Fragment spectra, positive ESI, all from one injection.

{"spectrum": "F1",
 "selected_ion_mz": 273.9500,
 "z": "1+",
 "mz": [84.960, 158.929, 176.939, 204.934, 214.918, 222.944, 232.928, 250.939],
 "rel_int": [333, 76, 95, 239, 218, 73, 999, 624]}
Likely inorganic or metal-containing ion. Estimated probability 0.80. Retention time: 0.6 min.

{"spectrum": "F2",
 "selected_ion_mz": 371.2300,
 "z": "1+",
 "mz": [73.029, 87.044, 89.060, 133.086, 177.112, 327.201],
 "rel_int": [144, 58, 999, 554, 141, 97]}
Fragments with one fitting formula: 133.086 C6H13O3+, 89.060 C4H9O2+, 87.044 C4H7O2+, 73.029 C3H5O2+. Retention time: 0.7 min.

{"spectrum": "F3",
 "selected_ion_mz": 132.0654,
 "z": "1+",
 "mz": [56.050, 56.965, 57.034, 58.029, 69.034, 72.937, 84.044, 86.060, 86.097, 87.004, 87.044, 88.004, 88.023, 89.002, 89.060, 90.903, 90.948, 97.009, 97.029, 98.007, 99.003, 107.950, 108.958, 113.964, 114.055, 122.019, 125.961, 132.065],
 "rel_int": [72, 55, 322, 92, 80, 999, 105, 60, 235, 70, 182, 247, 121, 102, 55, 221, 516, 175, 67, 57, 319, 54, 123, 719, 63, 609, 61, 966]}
Best ion formula, uncertain: C5H10NO3+. Much of the strong signal is not assigned to this ion. Retention time: 0.7 min.

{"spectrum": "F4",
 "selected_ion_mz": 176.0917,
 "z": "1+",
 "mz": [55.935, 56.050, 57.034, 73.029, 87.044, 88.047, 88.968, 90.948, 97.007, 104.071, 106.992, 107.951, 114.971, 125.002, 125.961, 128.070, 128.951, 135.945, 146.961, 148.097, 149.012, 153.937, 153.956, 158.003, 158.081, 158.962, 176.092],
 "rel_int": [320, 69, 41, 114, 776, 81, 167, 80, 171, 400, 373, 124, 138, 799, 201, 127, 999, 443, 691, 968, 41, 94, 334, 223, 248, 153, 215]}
Best ion formula, uncertain: C7H14NO4+. Much of the strong signal is not assigned to this ion. Retention time: 0.7 min.

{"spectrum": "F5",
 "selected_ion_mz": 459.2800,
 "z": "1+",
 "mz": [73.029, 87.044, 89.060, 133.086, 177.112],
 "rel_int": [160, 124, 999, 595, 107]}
[M+H]+ of C20H42O11; best candidate, uncertain: decaethylene glycol, OCCOCCOCCOCCOCCOCCOCCOCCOCCOCCO. Likely class: Organooxygen compounds. Estimated probability 0.66. Retention time: 0.7 min.
Fragment ions: 177.112 = C8H17O4+; 133.086 = C6H13O3+; 89.060 = C4H9O2+; 87.044 = C4H7O2+; 73.029 = C3H5O2+
Structure candidates for C20H42O11 [M+H]+, most likely first: decaethylene glycol, OCCOCCOCCOCCOCCOCCOCCOCCOCCOCCO, p=0.66; not listed, p=0.34

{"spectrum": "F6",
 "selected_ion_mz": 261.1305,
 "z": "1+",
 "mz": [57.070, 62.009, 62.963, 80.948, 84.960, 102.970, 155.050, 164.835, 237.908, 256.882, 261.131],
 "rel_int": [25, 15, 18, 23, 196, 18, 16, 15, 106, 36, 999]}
Ion formula C10H22NaO6+; adduct and structure open. Another ion of the same compound would help confirm this. Retention time: 0.8 min.

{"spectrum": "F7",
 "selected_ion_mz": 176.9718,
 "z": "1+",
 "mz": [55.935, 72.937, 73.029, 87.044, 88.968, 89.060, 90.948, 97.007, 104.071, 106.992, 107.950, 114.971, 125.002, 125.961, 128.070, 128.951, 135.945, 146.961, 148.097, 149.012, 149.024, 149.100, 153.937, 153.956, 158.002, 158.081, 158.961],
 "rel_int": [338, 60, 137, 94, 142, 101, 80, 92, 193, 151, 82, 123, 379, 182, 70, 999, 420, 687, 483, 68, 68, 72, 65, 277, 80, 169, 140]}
Likely inorganic or metal-containing ion. Estimated probability 0.80. Retention time: 0.8 min.

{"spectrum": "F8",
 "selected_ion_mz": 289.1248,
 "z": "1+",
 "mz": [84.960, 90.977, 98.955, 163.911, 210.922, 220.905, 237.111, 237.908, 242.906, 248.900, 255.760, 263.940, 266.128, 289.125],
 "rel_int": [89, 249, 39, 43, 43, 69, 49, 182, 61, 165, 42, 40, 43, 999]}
Best ion formula, uncertain: C11H22NaO7+. Another ion of the same compound would help confirm this. Retention time: 0.9 min.

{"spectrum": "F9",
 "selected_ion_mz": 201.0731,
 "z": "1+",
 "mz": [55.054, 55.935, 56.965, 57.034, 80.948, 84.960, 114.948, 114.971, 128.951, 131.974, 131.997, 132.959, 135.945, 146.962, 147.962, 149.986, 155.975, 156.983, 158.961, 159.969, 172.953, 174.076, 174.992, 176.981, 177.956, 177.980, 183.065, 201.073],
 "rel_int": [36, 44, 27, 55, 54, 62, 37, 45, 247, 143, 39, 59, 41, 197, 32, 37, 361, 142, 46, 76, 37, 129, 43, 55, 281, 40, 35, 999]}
Likely inorganic or metal-containing ion. Estimated probability 0.80. Retention time: 0.9 min.

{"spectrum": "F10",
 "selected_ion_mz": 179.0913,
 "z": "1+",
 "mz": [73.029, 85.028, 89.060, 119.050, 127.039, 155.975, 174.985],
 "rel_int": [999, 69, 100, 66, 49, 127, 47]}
Best ion formula, uncertain: C7H15O5+. A better scan would help confirm this. Estimated probability 0.89. Retention time: 0.9 min.
Fragment ions: 127.039 = C6H7O3+; 89.060 = C4H9O2+; 85.028 = C4H5O2+; 73.029 = C3H5O2+
Structure candidates for C7H14O5 [M+H]+, most likely first: 2-ethoxyoxane-3,4,5-triol, CCOC1OCC(O)C(O)C1O, p=0.15; 5,6-dimethoxyoxane-3,4-diol, COC1OCC(O)C(O)C1OC, p=0.03; not listed, p=0.82

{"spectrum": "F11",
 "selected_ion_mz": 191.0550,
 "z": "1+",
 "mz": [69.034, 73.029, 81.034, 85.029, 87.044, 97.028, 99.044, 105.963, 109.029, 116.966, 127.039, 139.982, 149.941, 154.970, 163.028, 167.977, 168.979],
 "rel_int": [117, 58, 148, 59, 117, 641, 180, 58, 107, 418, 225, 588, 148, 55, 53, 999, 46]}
Ion formula C7H11O6+; adduct and structure open. Much of the strong signal is not assigned to this ion. Retention time: 0.9 min.

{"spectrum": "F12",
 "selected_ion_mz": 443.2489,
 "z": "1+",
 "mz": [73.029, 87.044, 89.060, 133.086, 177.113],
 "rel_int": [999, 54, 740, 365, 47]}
C19H39O11+; most likely C19H38O11 as [M+H]+. No structure assigned. Estimated probability 0.76. Retention time: 0.9 min.
Fragment ions: 177.113 = C8H17O4+; 133.086 = C6H13O3+; 89.060 = C4H9O2+; 87.044 = C4H7O2+; 73.029 = C3H5O2+
Structure candidates for C19H38O11 [M+H]+, most likely first: O=COCCOCCOCCOCCOCCOCCOCCOCCOCCO (in silico), p=0.17; O=C(O)CCOCCOCCOCCOCCOCCOCCOCCOCCO, p=0.05; not listed, p=0.78

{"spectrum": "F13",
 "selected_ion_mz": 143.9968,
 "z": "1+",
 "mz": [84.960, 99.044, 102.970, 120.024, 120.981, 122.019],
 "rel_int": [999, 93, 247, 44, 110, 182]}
Likely inorganic or metal-containing ion. Estimated probability 0.80. Retention time: 0.9 min.

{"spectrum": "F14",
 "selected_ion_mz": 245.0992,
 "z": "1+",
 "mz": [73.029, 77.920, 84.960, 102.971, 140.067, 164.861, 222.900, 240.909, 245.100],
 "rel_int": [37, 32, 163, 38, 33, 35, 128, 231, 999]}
Ion formula C9H18NaO6+; adduct and structure open. Another ion of the same compound would help confirm this. Retention time: 0.9 min.

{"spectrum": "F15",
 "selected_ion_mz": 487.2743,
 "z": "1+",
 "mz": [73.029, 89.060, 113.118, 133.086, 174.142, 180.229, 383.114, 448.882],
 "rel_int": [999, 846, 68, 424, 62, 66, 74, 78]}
Best ion formula, uncertain: C21H43O12+. Estimated probability 0.54. Retention time: 0.9 min.
Fragment ions: 133.086 = C6H13O3+; 89.060 = C4H9O2+; 73.029 = C3H5O2+
Structure candidates for C21H42O12 [M+H]+, most likely first: O=COCCOCCOCCOCCOCCOCCOCCOCCOCCOCCO (in silico), p=0.14; not listed, p=0.86

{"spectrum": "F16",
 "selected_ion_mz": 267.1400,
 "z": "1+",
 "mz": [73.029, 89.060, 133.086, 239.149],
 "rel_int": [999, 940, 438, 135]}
Fragments with one fitting formula: 89.060 C4H9O2+, 73.029 C3H5O2+. Retention time: 0.9 min.

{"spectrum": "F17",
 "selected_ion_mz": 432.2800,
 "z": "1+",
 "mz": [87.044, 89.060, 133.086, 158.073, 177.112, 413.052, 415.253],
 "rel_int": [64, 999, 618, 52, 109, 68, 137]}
[M+NH4]+ of C18H38O10, probably Nonaethylene glycol, OCCOCCOCCOCCOCCOCCOCCOCCOCCO. Estimated probability 0.88. Retention time: 0.9 min.
Fragment ions: 415.253 = C18H39O10+; 177.112 = C8H17O4+ (piece *CCOCCOCCOCCO); 133.086 = C6H13O3+ (piece *CCOCCOCCO); 89.060 = C4H9O2+ (piece *CCOCCO); 87.044 = C4H7O2+
Structure candidates for C18H38O10 [M+NH4]+, most likely first: Nonaethylene glycol, OCCOCCOCCOCCOCCOCCOCCOCCOCCO, p=0.88; not listed, p=0.12

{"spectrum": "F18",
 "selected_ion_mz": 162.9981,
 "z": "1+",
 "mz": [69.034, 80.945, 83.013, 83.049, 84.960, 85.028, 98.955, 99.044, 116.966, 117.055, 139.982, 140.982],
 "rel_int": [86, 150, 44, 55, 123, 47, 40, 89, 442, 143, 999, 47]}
Likely inorganic or metal-containing ion. A better scan would help confirm this. Estimated probability 0.78. Retention time: 0.9 min.

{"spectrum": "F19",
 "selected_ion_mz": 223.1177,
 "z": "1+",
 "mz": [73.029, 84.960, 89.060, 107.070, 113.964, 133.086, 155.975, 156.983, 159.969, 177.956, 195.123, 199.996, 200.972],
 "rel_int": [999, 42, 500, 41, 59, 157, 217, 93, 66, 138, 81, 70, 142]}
[M+H]+ of C9H18O6; best candidate, uncertain: 2-[2-[2-(2-hydroxyethoxy)ethoxy]ethoxy]ethyl formate, O=COCCOCCOCCOCCO. Likely class: Carboxylic acids and derivatives. Estimated probability 0.50. Retention time: 0.9 min.
Fragment ions: 195.123 = C8H19O5+; 133.086 = C6H13O3+; 107.070 = C4H11O3+; 89.060 = C4H9O2+; 73.029 = C3H5O2+
Structure candidates for C9H18O6 [M+H]+, most likely first: 2-[2-[2-(2-hydroxyethoxy)ethoxy]ethoxy]ethyl formate, O=COCCOCCOCCOCCO, p=0.50; not listed, p=0.50

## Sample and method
Acquired on: Q Exactive
Study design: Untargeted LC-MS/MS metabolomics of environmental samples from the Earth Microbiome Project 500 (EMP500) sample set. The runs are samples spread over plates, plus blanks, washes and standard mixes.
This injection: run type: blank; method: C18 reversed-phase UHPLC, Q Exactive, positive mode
Project: EMP 500 Metabolomics
Accession: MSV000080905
